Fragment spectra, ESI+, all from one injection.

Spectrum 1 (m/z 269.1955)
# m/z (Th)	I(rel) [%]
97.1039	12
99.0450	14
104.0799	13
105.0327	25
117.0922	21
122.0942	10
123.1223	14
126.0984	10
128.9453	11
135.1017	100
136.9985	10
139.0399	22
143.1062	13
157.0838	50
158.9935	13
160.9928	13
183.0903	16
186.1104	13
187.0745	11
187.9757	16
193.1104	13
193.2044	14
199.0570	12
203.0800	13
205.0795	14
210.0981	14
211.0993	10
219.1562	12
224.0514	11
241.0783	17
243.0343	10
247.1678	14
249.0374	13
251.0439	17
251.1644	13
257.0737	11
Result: The ion at 135.1017 would be the monomer if this is a proton-bound dimer. Fragments with one fitting formula: 135.1017 C6H15O3+. Retention time: 76 s.

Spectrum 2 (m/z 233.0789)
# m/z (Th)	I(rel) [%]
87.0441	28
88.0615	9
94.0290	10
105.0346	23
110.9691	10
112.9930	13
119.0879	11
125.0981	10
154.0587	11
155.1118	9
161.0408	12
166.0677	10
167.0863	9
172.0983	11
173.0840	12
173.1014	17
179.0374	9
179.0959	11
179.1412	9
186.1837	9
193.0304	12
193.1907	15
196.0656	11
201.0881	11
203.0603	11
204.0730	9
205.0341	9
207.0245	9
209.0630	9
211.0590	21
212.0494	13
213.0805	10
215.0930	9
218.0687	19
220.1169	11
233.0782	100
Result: Ion formula probably C11H14NaO4+. Another ion of the same compound would help confirm this. Some main peaks are unassigned, so the spectrum may be mixed. Retention time: 93 s.

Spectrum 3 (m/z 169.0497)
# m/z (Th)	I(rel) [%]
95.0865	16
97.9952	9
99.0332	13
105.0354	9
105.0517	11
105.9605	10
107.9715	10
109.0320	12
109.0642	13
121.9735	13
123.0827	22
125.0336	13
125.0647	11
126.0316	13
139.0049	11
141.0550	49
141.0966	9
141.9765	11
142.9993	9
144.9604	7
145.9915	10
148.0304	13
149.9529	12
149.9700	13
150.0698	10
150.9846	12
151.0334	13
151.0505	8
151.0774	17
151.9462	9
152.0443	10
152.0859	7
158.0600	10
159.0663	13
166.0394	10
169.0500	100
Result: Ion formula probably C8H9O4+. Retention time: 92 s.

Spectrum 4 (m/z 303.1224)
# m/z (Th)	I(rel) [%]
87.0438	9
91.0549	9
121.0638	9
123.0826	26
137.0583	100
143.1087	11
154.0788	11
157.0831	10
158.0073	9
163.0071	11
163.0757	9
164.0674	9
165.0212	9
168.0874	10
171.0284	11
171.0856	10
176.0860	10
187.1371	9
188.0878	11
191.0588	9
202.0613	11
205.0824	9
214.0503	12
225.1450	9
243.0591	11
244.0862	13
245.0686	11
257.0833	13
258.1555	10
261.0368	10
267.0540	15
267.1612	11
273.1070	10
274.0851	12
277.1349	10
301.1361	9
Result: Fragments with one fitting formula: 91.0549 C7H7+, 87.0438 C4H7O2+. Retention time: 75 s.

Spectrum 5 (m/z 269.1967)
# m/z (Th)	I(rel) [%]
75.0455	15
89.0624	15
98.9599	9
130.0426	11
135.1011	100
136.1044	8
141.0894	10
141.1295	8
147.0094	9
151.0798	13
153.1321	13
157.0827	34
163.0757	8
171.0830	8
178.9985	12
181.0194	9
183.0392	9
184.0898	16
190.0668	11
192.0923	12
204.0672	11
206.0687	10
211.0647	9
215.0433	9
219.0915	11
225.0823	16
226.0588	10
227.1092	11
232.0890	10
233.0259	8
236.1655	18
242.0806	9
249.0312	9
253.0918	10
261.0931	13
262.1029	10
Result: Ion formula probably C12H29O6+. Another ion of the same compound would help confirm this. Some main peaks are unassigned, so the spectrum may be mixed. Retention time: 75 s.

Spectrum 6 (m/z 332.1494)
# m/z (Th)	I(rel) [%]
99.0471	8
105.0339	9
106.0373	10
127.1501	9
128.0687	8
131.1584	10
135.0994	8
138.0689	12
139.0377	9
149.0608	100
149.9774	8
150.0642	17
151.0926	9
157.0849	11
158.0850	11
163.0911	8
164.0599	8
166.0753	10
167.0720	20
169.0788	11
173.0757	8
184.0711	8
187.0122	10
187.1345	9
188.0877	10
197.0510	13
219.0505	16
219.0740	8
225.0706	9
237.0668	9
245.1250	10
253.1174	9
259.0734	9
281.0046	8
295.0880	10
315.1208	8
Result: Ion formula probably C18H22NO5+. Estimated probability 0.59. Retention time: 89 s.
Assigned peaks: 315.1208 C18H19O5+ loss of NH3; 167.0720 C9H11O3+; 157.0849 C8H13O3+; 149.0608 C9H9O2+; 139.0377 C7H7O3+; 105.0339 C7H5O+

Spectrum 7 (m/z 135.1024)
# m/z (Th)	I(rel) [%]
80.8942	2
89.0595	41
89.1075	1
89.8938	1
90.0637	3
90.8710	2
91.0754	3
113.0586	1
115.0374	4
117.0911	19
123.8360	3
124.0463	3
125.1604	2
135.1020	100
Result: [M+H]+ of C6H14O3; best candidate, uncertain: 2-(2-Ethoxyethoxy)ethanol, CCOCCOCCO. This scan alone may not settle the call. Estimated probability 0.58. Retention time: 85 s.
Possible structures for C6H14O3 [M+H]+ (probability): 2-(2-Ethoxyethoxy)ethanol, CCOCCOCCO 58%; other 42%
Assigned peaks: 135.1020 precursor; 117.0911 C6H13O2+ loss of H2O; 91.0754 C4H11O2+ loss of C2H4O; 89.0595 C4H9O2+ loss of C2H6O

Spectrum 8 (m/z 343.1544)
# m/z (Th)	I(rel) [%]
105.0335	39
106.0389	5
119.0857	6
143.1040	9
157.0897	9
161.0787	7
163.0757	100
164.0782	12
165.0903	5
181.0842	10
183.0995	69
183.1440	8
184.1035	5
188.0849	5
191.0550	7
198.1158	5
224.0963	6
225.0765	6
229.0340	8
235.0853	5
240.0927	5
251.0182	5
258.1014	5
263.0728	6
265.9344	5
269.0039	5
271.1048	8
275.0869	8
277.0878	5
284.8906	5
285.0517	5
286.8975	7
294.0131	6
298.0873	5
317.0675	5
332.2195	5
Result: [M+H]+ of C20H22O5; a weak lead is Di(propylene glycol) dibenzoate, CC(COCC(C)OC(=O)c1ccccc1)OC(=O)c1ccccc1 or something close to it. Estimated probability 0.57. Retention time: 88 s.
Possible structures for C20H22O5 [M+H]+ (probability): Di(propylene glycol) dibenzoate, CC(COCC(C)OC(=O)c1ccccc1)OC(=O)c1ccccc1 24%; 2-(2-benzoyloxypropoxy)propyl benzoate, CC(COC(=O)c1ccccc1)OCC(C)OC(=O)c1ccccc1 20%; 3-(3-benzoyloxypropoxy)propyl benzoate, O=C(OCCCOCCCOC(=O)c1ccccc1)c1ccccc1 10%; 3-(2-benzoyloxypropoxy)propyl benzoate, CC(COCCCOC(=O)c1ccccc1)OC(=O)c1ccccc1 4%; other 42%
Assigned peaks: 277.0878 C18H13O3+ loss of C2H10O2; 263.0728 C17H11O3+ loss of C3H12O2; 225.0765 C11H13O5+; 165.0903 C10H13O2+; 163.0757 C10H11O2+; 119.0857 C9H11+; 105.0335 C7H5O+

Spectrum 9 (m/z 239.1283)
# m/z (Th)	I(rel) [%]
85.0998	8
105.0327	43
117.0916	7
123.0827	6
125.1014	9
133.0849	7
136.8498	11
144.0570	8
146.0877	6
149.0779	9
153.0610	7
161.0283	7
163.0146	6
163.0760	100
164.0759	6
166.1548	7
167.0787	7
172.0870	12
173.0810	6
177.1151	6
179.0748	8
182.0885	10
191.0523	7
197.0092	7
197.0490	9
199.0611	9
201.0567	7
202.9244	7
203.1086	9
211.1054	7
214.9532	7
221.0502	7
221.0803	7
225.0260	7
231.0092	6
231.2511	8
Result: C13H19O4+; most likely C13H18O4 as [M+H]+. No structure assigned. Estimated probability 0.81. Retention time: 90 s.
Possible structures for C13H18O4 [M+H]+ (probability): 1-(2-hydroxypropoxy)propan-2-yl benzoate, CC(O)COCC(C)OC(=O)c1ccccc1 37%; 1-(1-hydroxypropan-2-yloxy)propan-2-yl benzoate, CC(CO)OCC(C)OC(=O)c1ccccc1 8%; other 55%
Assigned peaks: 203.1086 C13H15O2+ loss of 2 H2O; 173.0810 C8H13O4+ loss of C5H6; 163.0760 C10H11O2+ loss of C3H8O2; 133.0849 C6H13O3+; 117.0916 C6H13O2+; 105.0327 C7H5O+; 85.0998 C6H13+

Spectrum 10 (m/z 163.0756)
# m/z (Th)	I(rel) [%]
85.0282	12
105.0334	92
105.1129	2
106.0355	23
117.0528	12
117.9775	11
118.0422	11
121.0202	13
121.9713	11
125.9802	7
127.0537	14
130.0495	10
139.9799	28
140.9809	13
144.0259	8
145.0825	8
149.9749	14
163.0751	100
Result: Ion formula probably C10H11O2+. May be an in-source fragment. Retention time: 86 s.

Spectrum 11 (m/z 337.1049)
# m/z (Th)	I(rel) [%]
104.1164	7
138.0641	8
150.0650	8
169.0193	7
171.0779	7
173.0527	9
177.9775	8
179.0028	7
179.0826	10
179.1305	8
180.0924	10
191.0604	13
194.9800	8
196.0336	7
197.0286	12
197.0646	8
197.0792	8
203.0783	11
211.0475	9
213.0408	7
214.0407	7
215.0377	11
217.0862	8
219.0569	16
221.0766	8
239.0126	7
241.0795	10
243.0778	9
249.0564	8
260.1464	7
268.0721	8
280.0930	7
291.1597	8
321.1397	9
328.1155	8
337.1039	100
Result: Ion formula probably C18H18NaO5+. Another ion of the same compound would help confirm this. Retention time: 83 s.

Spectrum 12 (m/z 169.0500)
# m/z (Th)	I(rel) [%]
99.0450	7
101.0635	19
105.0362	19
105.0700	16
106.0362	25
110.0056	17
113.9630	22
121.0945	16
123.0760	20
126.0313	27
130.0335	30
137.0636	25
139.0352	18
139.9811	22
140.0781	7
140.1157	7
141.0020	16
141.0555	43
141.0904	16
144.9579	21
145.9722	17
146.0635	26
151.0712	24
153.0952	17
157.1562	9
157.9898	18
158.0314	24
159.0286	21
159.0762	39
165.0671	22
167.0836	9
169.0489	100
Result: Ion formula probably C8H9O4+. Some main peaks are unassigned, so the spectrum may be mixed. Retention time: 76 s.

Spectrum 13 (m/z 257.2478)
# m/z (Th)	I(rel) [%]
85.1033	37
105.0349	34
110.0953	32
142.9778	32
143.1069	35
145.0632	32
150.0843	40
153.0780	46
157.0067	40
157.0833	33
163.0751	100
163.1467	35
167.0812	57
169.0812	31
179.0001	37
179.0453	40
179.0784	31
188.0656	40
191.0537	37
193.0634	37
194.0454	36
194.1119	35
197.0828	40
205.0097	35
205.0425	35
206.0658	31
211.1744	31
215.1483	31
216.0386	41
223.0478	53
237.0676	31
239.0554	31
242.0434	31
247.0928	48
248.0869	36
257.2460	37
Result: Ion formula probably C16H33O2+. Some main peaks are unassigned, so the spectrum may be mixed. Retention time: 77 s.

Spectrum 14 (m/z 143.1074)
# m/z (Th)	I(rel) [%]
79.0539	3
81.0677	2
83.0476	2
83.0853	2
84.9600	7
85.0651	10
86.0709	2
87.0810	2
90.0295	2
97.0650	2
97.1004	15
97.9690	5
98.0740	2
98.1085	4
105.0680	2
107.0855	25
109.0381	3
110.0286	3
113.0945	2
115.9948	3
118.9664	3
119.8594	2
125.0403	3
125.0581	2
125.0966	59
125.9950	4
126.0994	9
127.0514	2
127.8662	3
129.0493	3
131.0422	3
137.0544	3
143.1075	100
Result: C8H15O2+; most likely C8H14O2 as [M+H]+. No structure assigned. This scan alone may not settle the call. Estimated probability 0.74. Retention time: 86 s.
Assigned peaks: 143.1075 precursor; 125.0966 C8H13O+ loss of H2O; 107.0855 C8H11+ loss of 2 H2O; 97.1004 C7H13+ loss of CH2O2; 85.0651 C5H9O+ loss of C3H6O; 83.0853 C6H11+ loss of C2H4O2; 79.0539 C6H7+ loss of C2H8O2

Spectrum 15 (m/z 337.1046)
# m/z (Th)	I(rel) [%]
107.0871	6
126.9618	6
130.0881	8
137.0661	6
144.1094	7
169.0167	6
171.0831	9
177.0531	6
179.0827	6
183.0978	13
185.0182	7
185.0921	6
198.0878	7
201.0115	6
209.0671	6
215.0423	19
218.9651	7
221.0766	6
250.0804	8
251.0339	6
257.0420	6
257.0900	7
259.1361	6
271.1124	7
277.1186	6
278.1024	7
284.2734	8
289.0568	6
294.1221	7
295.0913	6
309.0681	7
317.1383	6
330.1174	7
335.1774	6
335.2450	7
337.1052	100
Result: Ion formula probably C18H18NaO5+. Another ion of the same compound would help confirm this. Retention time: 85 s.

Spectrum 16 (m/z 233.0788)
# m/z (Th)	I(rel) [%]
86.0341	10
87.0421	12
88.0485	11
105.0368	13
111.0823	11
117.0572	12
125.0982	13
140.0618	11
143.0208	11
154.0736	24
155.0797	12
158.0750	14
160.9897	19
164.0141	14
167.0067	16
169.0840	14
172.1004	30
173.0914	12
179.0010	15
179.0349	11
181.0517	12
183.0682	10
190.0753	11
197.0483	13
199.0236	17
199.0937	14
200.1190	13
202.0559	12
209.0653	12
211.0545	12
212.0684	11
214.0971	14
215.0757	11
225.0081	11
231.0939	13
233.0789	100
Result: Ion formula probably C11H14NaO4+. Another ion of the same compound would help confirm this. Some main peaks are unassigned, so the spectrum may be mixed. Retention time: 90 s.

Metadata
Sample origin: Homo sapiens
Acquired on: maXis (Bruker Daltonics maXis series)
Preparation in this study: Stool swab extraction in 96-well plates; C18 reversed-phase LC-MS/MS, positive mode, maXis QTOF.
Material: human stool
Study: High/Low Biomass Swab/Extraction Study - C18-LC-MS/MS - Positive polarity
